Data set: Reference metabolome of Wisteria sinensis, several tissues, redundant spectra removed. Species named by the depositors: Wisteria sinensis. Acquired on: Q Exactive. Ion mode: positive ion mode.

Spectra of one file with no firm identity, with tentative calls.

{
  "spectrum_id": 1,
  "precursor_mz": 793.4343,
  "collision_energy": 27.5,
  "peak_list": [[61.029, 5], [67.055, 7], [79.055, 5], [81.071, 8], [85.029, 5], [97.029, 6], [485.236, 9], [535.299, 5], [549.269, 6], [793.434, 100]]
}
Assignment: Tentative composition C40H66NaO14+. Confidence 0.63.
Peaks:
- m/z 793.434 precursor
- m/z 485.236 C22H38NaO10+
- m/z 97.029 C5H5O2+
- m/z 85.029 C4H5O2+
- m/z 81.071 C6H9+
- m/z 79.055 C6H7+
- m/z 67.055 C5H7+
- m/z 61.029 C2H5O2+

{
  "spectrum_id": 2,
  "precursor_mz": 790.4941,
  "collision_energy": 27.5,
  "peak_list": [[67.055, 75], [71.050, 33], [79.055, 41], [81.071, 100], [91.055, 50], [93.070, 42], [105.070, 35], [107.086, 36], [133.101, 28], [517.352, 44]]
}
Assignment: Fragments with one fitting formula: 133.101 C10H13+, 107.086 C8H11+, 105.070 C8H9+, 93.070 C7H9+, 91.055 C7H7+. Formula: undetermined. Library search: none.

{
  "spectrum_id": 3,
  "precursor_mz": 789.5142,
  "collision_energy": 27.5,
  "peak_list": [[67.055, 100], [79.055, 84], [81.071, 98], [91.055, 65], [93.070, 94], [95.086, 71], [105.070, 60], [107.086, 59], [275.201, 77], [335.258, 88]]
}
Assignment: Fragments with one fitting formula: 107.086 C8H11+, 105.070 C8H9+, 95.086 C7H11+, 93.070 C7H9+, 91.055 C7H7+. Formula: undetermined. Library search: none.

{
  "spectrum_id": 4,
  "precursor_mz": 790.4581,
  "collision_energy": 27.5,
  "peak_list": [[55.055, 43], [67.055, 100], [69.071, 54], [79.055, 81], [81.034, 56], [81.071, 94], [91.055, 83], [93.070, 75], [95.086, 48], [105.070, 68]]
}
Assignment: Fragments with one fitting formula: 105.070 C8H9+, 95.086 C7H11+, 93.070 C7H9+, 91.055 C7H7+. Formula: undetermined. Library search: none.

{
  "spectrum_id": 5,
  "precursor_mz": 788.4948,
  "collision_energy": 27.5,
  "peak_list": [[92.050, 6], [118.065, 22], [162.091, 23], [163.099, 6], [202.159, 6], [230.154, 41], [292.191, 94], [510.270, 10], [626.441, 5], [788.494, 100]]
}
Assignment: Fragments with one fitting formula: 118.065 C8H8N+, 92.050 C6H6N+. Formula: undetermined. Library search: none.

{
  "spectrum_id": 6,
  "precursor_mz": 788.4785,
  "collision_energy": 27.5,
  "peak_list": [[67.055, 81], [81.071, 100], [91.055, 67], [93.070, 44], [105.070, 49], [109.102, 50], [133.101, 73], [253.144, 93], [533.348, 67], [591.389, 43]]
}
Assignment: Fragments with one fitting formula: 133.101 C10H13+, 109.102 C8H13+, 105.070 C8H9+, 93.070 C7H9+, 91.055 C7H7+. Formula: undetermined. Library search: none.

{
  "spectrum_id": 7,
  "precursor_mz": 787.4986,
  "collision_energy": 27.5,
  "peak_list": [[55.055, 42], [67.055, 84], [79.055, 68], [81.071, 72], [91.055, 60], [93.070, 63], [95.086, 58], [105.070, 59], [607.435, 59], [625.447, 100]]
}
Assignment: Mass differences fit C6H10O5 to 625.447, C6H12O6 to 607.435. Fragments with one fitting formula: 105.070 C8H9+, 95.086 C7H11+, 93.070 C7H9+, 91.055 C7H7+. Formula: undetermined. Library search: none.

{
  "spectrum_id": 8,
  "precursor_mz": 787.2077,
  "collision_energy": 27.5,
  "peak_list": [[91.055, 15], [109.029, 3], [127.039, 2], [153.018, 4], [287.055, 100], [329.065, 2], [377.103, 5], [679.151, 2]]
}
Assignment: Tentative composition C37H39O19+. Class: Flavonoids. Confidence 0.84.
Peaks:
- m/z 377.103 C22H17O6+
- m/z 287.055 C15H11O6+
- m/z 153.018 C7H5O4+
- m/z 91.055 C7H7+

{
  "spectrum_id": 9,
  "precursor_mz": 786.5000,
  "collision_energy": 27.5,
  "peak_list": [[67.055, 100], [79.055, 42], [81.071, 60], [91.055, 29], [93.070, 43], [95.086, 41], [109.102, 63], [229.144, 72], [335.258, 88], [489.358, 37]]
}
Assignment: Tentative composition C41H72NO13+. Confidence 0.56.
Peaks:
- m/z 489.358 C30H49O5+
- m/z 335.258 C21H35O3+
- m/z 229.144 C12H21O4+
- m/z 109.102 C8H13+
- m/z 95.086 C7H11+
- m/z 93.070 C7H9+
- m/z 91.055 C7H7+
- m/z 81.071 C6H9+
- m/z 79.055 C6H7+
- m/z 67.055 C5H7+

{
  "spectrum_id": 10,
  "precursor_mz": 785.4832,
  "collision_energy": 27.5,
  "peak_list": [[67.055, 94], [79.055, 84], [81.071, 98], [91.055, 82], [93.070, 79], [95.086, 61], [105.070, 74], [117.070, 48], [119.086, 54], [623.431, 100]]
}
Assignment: Mass differences fit C6H10O5 to 623.431. Fragments with one fitting formula: 119.086 C9H11+, 117.070 C9H9+, 105.070 C8H9+, 95.086 C7H11+, 93.070 C7H9+, 91.055 C7H7+. Formula: undetermined. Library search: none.

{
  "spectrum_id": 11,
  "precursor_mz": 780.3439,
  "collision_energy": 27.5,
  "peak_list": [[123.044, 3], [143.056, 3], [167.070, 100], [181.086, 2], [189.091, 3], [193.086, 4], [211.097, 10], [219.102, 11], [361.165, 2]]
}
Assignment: C38H54NO16+; most likely C38H50O16 as [M+NH4]+. No structure assigned. Confidence 0.82.
Peaks:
- m/z 219.102 C13H15O3+
- m/z 211.097 C11H15O4+
- m/z 193.086 C11H13O3+
- m/z 167.070 C9H11O3+

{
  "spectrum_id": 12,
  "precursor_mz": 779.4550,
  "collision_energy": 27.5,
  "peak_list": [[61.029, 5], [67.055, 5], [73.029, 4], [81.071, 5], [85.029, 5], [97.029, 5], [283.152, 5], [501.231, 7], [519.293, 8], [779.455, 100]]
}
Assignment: C40H68NaO13+; most likely C40H68O13 as [M+Na]+. No structure assigned. Confidence 0.81.
Peaks:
- m/z 779.455 precursor
- m/z 519.293 C27H44NaO8+
- m/z 501.231 C22H38NaO11+
- m/z 283.152 C13H24NaO5+
- m/z 97.029 C5H5O2+
- m/z 85.029 C4H5O2+
- m/z 81.071 C6H9+
- m/z 73.029 C3H5O2+
- m/z 67.055 C5H7+
- m/z 61.029 C2H5O2+

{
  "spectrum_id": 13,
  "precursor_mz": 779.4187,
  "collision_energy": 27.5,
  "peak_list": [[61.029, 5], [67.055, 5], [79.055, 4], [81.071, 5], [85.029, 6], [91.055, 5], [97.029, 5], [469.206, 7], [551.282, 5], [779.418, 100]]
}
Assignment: Fragments with one fitting formula: 97.029 C5H5O2+, 91.055 C7H7+. Formula: undetermined. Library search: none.

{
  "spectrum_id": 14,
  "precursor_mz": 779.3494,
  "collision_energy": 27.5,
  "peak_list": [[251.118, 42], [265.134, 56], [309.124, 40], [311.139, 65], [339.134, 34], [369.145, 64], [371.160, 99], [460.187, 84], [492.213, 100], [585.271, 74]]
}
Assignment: Formula: undetermined. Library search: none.

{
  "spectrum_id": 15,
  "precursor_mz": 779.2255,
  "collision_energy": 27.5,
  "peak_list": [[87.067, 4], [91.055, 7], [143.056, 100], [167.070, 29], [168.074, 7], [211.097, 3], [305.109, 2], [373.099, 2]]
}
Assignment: Fragments with one fitting formula: 167.070 C9H11O3+, 91.055 C7H7+. Formula: undetermined. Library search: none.
